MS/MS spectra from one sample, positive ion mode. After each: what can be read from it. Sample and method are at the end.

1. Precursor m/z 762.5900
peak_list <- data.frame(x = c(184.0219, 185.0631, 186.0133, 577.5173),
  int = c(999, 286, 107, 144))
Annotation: Best ion formula, uncertain: C44H81N3O5P+. This ion alone may not settle the call. Much of the strong signal is not assigned to this ion. Observed at 5168 s.

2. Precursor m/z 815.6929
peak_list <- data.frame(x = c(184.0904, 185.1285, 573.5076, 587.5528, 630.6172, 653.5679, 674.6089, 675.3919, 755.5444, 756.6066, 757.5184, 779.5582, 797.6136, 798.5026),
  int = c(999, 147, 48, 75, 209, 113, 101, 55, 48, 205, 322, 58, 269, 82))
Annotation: Best ion formula, uncertain: C47H96N2O6P+. This scan alone may not settle the call. Much of the strong signal is not assigned to this ion. Observed at 5173 s.

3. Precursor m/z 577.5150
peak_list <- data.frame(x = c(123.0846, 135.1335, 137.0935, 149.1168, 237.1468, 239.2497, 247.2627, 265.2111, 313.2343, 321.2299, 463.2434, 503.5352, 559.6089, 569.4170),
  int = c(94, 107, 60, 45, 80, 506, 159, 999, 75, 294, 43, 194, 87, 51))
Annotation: Best ion formula, uncertain: C37H69O4+. This scan alone may not settle the call. Observed at 5179 s.

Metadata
Species: Homo sapiens
Instrument: LTQ Orbitrap Velos
Preparation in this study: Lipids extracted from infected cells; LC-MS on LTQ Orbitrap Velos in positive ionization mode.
Dose: MOI 5
Material: cells
Time: 72 h post-infection
Treatment: icSARS-CoV delta ORF6 mutant infection
Method: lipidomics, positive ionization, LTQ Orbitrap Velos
Strain: 2B4
Title: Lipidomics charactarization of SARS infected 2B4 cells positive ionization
